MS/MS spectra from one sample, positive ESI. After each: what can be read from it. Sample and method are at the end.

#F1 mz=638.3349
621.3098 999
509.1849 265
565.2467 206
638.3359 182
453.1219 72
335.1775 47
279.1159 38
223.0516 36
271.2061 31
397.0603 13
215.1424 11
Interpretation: Best ion formula, uncertain: C33H54NO7P2+. tR 285 s.
Peaks: 453.1219: C21H27O7P2+ | 509.1849: C25H35O7P2+ | 565.2467: C29H43O7P2+ (loss of C4H11N) | 621.3098: C33H51O7P2+ (loss of NH3) | 638.3359: precursor
Ranked candidates for C33H50O7P2 [M+NH4]+: CC(C)(C)c1ccc(OP2OCC3(CO2)COP(=O)(Oc2ccc(C(C)(C)C)cc2C(C)(C)C)OC3)c(C(C)(C)C)c1: 0.38 | something else: 0.62

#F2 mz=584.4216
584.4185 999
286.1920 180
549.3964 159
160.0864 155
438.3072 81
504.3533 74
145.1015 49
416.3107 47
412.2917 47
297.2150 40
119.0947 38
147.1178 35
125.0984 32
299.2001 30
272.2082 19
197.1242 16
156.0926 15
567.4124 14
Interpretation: By mass alone: 160.0864 C9H10N3+, 147.1178 C11H15+, 145.1015 C11H13+. tR 252 s.

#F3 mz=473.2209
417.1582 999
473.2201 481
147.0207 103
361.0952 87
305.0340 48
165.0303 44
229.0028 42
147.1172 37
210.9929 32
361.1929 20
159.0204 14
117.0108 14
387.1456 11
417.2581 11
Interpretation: Formula candidates: C23H39O6P2+, score 0.12. Precursor loses C4H8 to 417.1582. tR 273 s.

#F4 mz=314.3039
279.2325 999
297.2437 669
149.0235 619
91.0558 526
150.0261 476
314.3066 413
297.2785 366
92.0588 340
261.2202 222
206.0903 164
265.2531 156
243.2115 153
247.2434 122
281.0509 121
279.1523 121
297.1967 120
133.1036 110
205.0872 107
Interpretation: Ion formula C19H40NO2+; adduct and structure open. Much of the strong signal is not assigned to this ion. tR 289 s.

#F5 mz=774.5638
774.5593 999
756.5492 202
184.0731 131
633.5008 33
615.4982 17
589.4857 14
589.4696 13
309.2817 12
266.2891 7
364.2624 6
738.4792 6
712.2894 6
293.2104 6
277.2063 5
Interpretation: Probably PC 34:2;O, C42H80NO9P, as [M+H]+. tR 242 s.
Peaks: 184.0731: C5H15NO4P+ | 615.4982: C39H67O5+ | 633.5008: C39H70O4P+ | 756.5492: C42H79NO8P+ (loss of H2O) | 774.5593: precursor

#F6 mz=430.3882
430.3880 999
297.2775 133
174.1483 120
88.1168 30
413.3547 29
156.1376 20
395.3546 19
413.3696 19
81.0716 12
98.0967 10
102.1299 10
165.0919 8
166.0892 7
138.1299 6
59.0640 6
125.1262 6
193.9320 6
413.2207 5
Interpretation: Formula candidates: C25H52NO4+, score 0.91. If right, neutral C25H51NO4, [M+H]+. If C25H52NO4+: fragment formulas: 297.2775 C19H37O2+, 174.1483 C9H20NO2+, 165.0919 C10H13O2+, 156.1376 C9H18NO+, 98.0967 C6H12N+. tR 255 s.

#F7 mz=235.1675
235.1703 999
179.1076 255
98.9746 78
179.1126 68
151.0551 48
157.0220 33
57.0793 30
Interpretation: Best ion formula, uncertain: C15H23O2+. A better scan would help confirm this. tR 292 s.

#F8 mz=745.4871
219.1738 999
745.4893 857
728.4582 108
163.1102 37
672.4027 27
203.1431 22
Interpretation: Tentatively CC(C)(C)c1cc(Cn2c(=O)n(Cc3cc(C(C)(C)C)c(O)c(C(C)(C)C)c3)c(=O)n(Cc3cc(C(C)(C)C)c(O)c(C(C)(C)C)c3)c2=O)ccc1O (C44H61N3O6, [M+NH4]+). tR 250 s.
Peaks: 219.1738: C15H23O+ | 745.4893: precursor
Ranked candidates for C44H61N3O6 [M+NH4]+: CC(C)(C)c1cc(Cn2c(=O)n(Cc3cc(C(C)(C)C)c(O)c(C(C)(C)C)c3)c(=O)n(Cc3cc(C(C)(C)C)c(O)c(C(C)(C)C)c3)c2=O)ccc1O: 0.67 | something else: 0.33

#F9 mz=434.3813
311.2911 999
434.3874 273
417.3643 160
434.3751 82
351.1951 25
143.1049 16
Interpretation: Best ion formula, uncertain: C24H52NO5+. Much of the strong signal is not assigned to this ion. tR 240 s.

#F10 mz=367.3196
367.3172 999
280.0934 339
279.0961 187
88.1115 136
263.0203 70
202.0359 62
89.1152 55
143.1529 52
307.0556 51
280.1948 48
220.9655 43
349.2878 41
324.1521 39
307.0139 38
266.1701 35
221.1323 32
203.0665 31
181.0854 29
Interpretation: By mass alone: 88.1115 C5H14N+. tR 260 s.

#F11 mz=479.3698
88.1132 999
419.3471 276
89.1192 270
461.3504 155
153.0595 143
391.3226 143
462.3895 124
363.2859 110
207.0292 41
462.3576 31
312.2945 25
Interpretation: Best ion formula, uncertain: C29H51O5+. May be an in-source fragment. tR 247 s.

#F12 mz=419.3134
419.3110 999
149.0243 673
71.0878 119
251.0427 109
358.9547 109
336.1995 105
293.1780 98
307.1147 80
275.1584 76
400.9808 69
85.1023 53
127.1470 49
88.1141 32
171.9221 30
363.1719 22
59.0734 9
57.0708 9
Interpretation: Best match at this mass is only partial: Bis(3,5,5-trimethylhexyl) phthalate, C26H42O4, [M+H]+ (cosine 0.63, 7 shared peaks). tR 258 s.

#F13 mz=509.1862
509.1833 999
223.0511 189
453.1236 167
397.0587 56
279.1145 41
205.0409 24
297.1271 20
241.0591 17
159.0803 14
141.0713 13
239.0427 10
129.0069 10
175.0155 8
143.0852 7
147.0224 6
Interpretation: Likely metal adduct ion. tR 277 s.

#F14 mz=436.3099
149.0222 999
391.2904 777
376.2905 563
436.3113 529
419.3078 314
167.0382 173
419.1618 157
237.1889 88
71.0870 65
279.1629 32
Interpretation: Precursor loses CH3NO to 391.2904, C2H4O2 to 376.2905. tR 268 s.

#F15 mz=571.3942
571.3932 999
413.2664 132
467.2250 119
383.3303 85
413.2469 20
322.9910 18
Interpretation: [M+Na]+ of C33H56O6; a weak lead is cholesteryl galactoside, CC(C)CCCC(C)C1CCC2C3CC=C4CC(OC5OC(CO)C(O)C(O)C5O)CCC4(C)C3CCC12C or something close to it. Class: Steroids and steroid derivatives. This ion alone may not settle the call. tR 248 s.
Peaks: 413.2664: C24H38NaO4+ | 571.3932: precursor

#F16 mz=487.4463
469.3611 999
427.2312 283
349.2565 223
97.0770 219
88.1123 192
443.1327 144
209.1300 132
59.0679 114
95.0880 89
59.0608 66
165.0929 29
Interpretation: By mass alone: 97.0770 C5H9N2+, 88.1123 C5H14N+, 59.0608 C2H7N2+. tR 273 s.

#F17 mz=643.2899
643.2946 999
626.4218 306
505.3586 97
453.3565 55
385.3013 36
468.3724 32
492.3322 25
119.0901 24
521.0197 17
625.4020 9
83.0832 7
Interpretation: Ion formula C33H50NaO7P2+; adduct and structure open. This ion alone may not settle the call. tR 271 s.

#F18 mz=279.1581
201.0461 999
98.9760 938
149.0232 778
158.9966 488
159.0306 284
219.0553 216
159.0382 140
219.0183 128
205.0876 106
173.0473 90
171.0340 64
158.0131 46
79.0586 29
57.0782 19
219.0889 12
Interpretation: Probably not a sample metabolite as such: calcium adduct ion, CaC10H27N2O4+. tR 295 s.

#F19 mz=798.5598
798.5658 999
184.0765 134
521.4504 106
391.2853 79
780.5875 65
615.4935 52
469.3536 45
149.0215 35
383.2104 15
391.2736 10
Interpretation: Likely formula C44H80NO9P ([M+H]+, ion C44H81NO9P+). tR 269 s.
Peaks: 184.0765: C12H10NO+ | 383.2104: C23H29NO4+• | 391.2853: C24H39O4+ | 469.3536: C27H49O6+ | 798.5658: precursor

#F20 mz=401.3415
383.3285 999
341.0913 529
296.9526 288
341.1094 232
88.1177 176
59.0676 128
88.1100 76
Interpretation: Best ion formula, uncertain: C27H45O2+. A better scan would help confirm this. tR 247 s.

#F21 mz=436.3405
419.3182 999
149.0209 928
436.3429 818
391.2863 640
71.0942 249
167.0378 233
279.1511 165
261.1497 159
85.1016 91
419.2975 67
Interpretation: Ion formula C26H46NO4+; adduct and structure open. A better scan would help confirm this. tR 293 s.

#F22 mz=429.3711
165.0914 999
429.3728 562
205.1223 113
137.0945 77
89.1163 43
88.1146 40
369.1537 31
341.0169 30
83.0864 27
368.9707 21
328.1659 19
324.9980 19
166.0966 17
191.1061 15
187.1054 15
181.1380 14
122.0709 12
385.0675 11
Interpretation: Ion formula C29H49O2+; adduct and structure open. A better scan would help confirm this. tR 291 s.
Peaks: 165.0914: C10H13O2+ | 205.1223: C13H17O2+ | 429.3728: precursor

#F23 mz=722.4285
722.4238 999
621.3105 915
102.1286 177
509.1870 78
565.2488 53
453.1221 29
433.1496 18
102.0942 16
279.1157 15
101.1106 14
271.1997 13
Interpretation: Formula candidates: C35H64NO14+, score 0.34. By mass alone: 102.1286 C6H16N+. tR 278 s.

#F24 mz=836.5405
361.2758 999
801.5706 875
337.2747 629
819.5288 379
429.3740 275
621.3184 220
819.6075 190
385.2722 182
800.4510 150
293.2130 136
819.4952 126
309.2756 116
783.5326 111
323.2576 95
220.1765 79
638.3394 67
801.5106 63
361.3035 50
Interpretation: Best ion formula, uncertain: C46H79NO10P+. tR 287 s.
Peaks: 323.2576: C20H35O3+ | 337.2747: C21H37O3+ | 429.3740: C29H49O2+ | 621.3184: C33H50O9P+ | 801.5106: C46H74O9P+ (loss of H2O + NH3)

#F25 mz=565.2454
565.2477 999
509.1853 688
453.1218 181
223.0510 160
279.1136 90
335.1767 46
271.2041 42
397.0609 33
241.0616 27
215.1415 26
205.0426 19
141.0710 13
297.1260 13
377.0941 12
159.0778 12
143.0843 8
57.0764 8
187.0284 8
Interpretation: Best ion formula, uncertain: C29H43O7P2+. tR 277 s.
Peaks: 223.0510: C11H12O3P+ | 271.2041: C19H27O+ | 397.0609: C17H19O7P2+ | 453.1218: C21H27O7P2+ | 509.1853: C25H35O7P2+ (loss of C4H8) | 565.2477: precursor

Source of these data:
Sample: run type: pooled QC; method: positive ion mode
Title: Metabolomics Workbench ST000675 - GNPS - Effects of rosiglitazone treatment on lipid composition
